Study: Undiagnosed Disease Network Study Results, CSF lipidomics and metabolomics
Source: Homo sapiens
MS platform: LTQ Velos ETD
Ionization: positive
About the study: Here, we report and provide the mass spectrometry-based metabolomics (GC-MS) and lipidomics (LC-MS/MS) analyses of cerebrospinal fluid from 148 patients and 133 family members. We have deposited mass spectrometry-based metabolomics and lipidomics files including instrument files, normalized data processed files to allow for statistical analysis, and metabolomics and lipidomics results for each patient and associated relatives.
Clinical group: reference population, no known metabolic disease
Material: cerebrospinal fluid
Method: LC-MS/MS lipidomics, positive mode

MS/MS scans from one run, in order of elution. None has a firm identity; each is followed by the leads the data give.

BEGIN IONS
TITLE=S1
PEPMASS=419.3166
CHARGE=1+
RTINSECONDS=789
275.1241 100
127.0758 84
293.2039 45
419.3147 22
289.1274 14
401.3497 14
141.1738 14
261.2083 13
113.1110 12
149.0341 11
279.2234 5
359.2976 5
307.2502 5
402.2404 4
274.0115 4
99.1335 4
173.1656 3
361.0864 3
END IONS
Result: Tentative composition C26H43O4+. A better scan would help confirm this. Some main peaks are unassigned, so the spectrum may be mixed.

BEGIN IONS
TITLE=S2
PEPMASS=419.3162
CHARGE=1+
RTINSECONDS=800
149.0238 100 C8H5O3+
116.0531 6
358.4446 4
172.1158 3
167.0346 3
173.1200 2
END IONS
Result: Likely formula C26H42O4 ([M+H]+, ion C26H43O4+). Class: Benzene and substituted derivatives.
Chance of each structure for C26H42O4 [M+H]+: 30% Diisononyl phthalate, CC(C)CCCCCCOC(=O)c1ccccc1C(=O)OCCCCCCC(C)C; 5% CCCCC(C)COC(=O)c1ccccc1C(=O)OCCC(C)CC(C)CCCC; 3% Dinonyl phthalate, CCCCCCCCCOC(=O)c1ccccc1C(=O)OCCCCCCCCC; 3% Octyl decyl phthalate, CCCCCCCCCCOC(=O)c1ccccc1C(=O)OCCCCCCCC; 59% other

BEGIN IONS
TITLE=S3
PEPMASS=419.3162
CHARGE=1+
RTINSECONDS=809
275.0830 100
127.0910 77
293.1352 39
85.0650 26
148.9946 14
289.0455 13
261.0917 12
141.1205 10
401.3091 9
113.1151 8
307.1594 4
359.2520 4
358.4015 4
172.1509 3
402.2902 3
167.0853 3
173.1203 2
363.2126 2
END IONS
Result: Tentative composition C26H43O4+. A better scan would help confirm this. Some main peaks are unassigned, so the spectrum may be mixed.

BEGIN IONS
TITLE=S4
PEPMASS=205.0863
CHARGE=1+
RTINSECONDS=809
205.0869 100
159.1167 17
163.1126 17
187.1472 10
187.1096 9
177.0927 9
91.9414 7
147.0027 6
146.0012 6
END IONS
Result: Tentative composition C12H13O3+. A better scan would help confirm this.

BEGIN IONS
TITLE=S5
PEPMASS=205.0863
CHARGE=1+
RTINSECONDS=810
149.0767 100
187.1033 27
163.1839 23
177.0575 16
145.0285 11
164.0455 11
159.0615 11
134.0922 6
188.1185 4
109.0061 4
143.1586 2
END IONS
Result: Tentative composition C12H13O3+. A better scan would help confirm this. Some main peaks are unassigned, so the spectrum may be mixed.

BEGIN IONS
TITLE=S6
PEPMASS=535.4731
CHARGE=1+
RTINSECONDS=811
535.4738 100 C34H63O4+ precursor
109.1014 32 C8H13+
95.0856 31 C7H11+
121.1015 22 C9H13+
209.1906 21 C14H25O+
135.1173 19 C10H15+
97.1012 16 C7H13+
123.1171 14 C9H15+
191.1800 12 C14H23+
253.2533 9 C17H33O+
111.1170 8 C8H15+
149.1329 7 C11H17+
107.0857 6 C8H11+
93.0699 6 C7H9+
137.1329 4 C10H17+
235.2430 2 C17H31+
111.0806 2 C7H11O+
99.0805 2 C6H11O+
END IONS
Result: Tentative composition C34H63O4+.

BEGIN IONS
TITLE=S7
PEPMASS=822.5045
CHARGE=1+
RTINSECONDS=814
822.5042 100 C48H69N3NaO7+ precursor
586.3267 32
368.1591 21
386.1696 13
604.3368 13
219.1749 12 C15H23O+
766.4422 6 C44H61N3NaO7+ loss of C4H8
325.1532 6
164.0072 5 C4H3N3NaO3+
601.3502 5
382.1747 4
765.4337 3
282.1472 3
370.1750 2
241.1570 2
245.1517 2
588.3425 2
270.1839 2
END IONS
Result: Likely formula C48H69N3O7 ([M+Na]+, ion C48H69N3NaO7+).
Chance of each structure for C48H69N3O7 [M+Na]+: 7% CC(C)(C)c1cc(Cn2c(=O)n(Cc3cc(C(C)(C)C)c(O)c(C(C)(C)C)c3)c(=O)n(Cc3cc(C(C)(C)C)c(O)c(C(C)(C)CO)c3)c2=O)cc(C(C)(C)C)c1O (in silico); 4% CC(C)(C)c1cc(Cn2c(=O)n(Cc3cc(C(C)(C)C)c(O)c(C(C)(C)C)c3)c(=O)n(C(O)c3cc(C(C)(C)C)c(O)c(C(C)(C)C)c3)c2=O)cc(C(C)(C)C)c1O (in silico); 4% CC(C)(C)c1cc(Cn2c(=O)n(Cc3cc(C(C)(C)C)c(O)c(C(C)(C)C)c3)c(=O)n(Cc3cc(C(C)(C)C)c(O)c(C(C)(C)C)c3O)c2=O)cc(C(C)(C)C)c1O (in silico); 85% other

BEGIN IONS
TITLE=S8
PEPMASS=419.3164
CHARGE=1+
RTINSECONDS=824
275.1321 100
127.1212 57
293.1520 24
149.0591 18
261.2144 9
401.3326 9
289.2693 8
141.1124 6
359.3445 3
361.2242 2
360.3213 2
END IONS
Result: Ion formula C26H43O4+; adduct and structure open. A better scan would help confirm this. Some main peaks are unassigned, so the spectrum may be mixed.

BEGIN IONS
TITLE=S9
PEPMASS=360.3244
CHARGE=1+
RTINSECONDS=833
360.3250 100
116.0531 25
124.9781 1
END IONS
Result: Ion formula C22H43NNaO+; adduct and structure open. Another ion of the same compound would help confirm this.

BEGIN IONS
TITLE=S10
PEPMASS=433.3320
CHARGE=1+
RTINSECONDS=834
149.0238 100 C8H5O3+
98.9842 19
167.0337 4 C8H7O4+
210.9502 3
208.9540 3
93.9018 2
403.7359 2
END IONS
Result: Tentative composition C27H45O4+.
Chance of each structure for C27H44O4 [M+H]+: 16% 2-O-decyl 1-O-nonyl benzene-1,2-dicarboxylate, CCCCCCCCCCOC(=O)c1ccccc1C(=O)OCCCCCCCCC; 84% other

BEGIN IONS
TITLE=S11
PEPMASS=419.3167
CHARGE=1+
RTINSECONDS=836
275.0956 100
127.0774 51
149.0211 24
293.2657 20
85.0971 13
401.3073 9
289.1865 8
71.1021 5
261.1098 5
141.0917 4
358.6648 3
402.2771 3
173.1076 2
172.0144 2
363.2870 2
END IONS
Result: Tentative composition C26H43O4+. A better scan would help confirm this. Some main peaks are unassigned, so the spectrum may be mixed.

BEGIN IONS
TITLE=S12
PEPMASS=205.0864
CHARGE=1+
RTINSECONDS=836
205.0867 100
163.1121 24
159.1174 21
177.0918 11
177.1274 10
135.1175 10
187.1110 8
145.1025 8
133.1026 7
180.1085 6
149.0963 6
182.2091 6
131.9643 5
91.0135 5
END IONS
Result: Ion formula C12H13O3+; adduct and structure open. A better scan would help confirm this.

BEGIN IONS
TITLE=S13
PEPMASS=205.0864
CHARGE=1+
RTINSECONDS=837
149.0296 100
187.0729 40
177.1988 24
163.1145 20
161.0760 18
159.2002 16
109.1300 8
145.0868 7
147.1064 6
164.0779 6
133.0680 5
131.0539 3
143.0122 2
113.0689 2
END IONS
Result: Ion formula C12H13O3+; adduct and structure open. A better scan would help confirm this. Some main peaks are unassigned, so the spectrum may be mixed.

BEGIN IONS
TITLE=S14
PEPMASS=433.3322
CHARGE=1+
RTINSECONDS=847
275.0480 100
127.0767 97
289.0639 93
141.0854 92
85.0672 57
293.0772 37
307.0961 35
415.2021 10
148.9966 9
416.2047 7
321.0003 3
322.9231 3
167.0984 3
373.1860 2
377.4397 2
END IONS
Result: Tentative composition C27H45O4+. A better scan would help confirm this. Some main peaks are unassigned, so the spectrum may be mixed.

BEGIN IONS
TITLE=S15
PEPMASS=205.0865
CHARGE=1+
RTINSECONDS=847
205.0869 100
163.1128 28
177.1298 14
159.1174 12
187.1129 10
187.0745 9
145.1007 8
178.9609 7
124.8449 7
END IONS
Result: Tentative composition C12H13O3+. A better scan would help confirm this.

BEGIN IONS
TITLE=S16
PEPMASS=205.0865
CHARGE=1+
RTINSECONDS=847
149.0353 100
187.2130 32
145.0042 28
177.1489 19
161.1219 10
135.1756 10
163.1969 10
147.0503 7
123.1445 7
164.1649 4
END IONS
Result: Ion formula C12H13O3+; adduct and structure open. A better scan would help confirm this. Some main peaks are unassigned, so the spectrum may be mixed.

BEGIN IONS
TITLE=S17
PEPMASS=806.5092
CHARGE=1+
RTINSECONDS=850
806.5110 100 C48H69N3NaO6+ precursor
370.1755 39
588.3442 23
152.0075 12 C3H3N3NaO3+
219.1754 9 C15H23O+
241.1576 9
589.3465 7
371.1786 6
220.1788 1
242.1609 1
END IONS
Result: Tentatively CC(C)Cc1cc(Cn2c(=O)n(Cc3cc(CC(C)C)c(O)c(C(C)(C)C)c3)c(=O)n(Cc3cc(CC(C)C)c(O)c(C(C)(C)C)c3)c2=O)cc(C(C)(C)C)c1O or a related isomer (C48H69N3O6, [M+Na]+). Class: Benzene and substituted derivatives.
Chance of each structure for C48H69N3O6 [M+Na]+: 30% Irganox 3114, CC(C)(C)c1cc(Cn2c(=O)n(Cc3cc(C(C)(C)C)c(O)c(C(C)(C)C)c3)c(=O)n(Cc3cc(C(C)(C)C)c(O)c(C(C)(C)C)c3)c2=O)cc(C(C)(C)C)c1O; 3% CC(C)Cc1cc(Cn2c(=O)n(Cc3cc(CC(C)C)c(O)c(C(C)(C)C)c3)c(=O)n(Cc3cc(CC(C)C)c(O)c(C(C)(C)C)c3)c2=O)cc(C(C)(C)C)c1O; 67% other

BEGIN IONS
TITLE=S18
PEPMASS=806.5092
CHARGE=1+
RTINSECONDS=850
588.3980 100
370.2765 47 C24H36NO2+
589.3445 3
END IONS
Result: Likely formula C48H69N3O6 ([M+Na]+, ion C48H69N3NaO6+). A better scan would help confirm this.
Chance of each structure for C48H69N3O6 [M+Na]+: 30% Irganox 3114, CC(C)(C)c1cc(Cn2c(=O)n(Cc3cc(C(C)(C)C)c(O)c(C(C)(C)C)c3)c(=O)n(Cc3cc(C(C)(C)C)c(O)c(C(C)(C)C)c3)c2=O)cc(C(C)(C)C)c1O; 70% other

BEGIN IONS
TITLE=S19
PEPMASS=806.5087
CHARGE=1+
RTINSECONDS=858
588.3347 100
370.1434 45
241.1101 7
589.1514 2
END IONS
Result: Likely formula C48H69N3O6 ([M+Na]+, ion C48H69N3NaO6+). A better scan would help confirm this.
Chance of each structure for C48H69N3O6 [M+Na]+: 30% Irganox 3114, CC(C)(C)c1cc(Cn2c(=O)n(Cc3cc(C(C)(C)C)c(O)c(C(C)(C)C)c3)c(=O)n(Cc3cc(C(C)(C)C)c(O)c(C(C)(C)C)c3)c2=O)cc(C(C)(C)C)c1O; 70% other

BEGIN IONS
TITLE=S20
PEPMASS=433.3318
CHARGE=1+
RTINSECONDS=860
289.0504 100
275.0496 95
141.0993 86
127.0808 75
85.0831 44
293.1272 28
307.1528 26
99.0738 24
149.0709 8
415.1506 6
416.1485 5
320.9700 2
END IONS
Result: Tentative composition C27H45O4+. A better scan would help confirm this. Some main peaks are unassigned, so the spectrum may be mixed.

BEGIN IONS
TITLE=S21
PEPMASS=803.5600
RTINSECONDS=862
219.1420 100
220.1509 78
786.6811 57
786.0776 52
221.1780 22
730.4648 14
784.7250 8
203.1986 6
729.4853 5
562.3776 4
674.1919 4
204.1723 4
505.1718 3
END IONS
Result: Tentative composition C48H73N4O6+. The selected precursor is its M+2 isotope peak.

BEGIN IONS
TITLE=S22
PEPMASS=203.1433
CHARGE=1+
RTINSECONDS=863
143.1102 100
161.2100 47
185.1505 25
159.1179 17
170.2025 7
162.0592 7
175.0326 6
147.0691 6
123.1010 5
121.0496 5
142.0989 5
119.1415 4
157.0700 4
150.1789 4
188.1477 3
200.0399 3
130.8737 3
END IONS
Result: Tentative composition C14H19O+. A better scan would help confirm this. Some main peaks are unassigned, so the spectrum may be mixed.

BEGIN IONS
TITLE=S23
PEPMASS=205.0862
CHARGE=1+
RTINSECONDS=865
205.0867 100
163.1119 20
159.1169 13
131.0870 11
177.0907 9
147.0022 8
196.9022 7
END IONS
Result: Tentative composition C12H13O3+. A better scan would help confirm this.

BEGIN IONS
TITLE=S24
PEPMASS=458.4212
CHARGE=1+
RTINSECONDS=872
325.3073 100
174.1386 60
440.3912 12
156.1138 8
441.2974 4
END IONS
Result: Ion formula C27H56NO4+; adduct and structure open. A better scan would help confirm this.

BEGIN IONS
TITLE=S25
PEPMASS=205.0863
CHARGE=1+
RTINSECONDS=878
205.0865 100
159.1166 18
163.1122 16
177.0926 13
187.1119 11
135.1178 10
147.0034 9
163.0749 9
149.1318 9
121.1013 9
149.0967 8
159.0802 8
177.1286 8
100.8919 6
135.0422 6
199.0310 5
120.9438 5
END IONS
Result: Tentative composition C12H13O3+. A better scan would help confirm this.
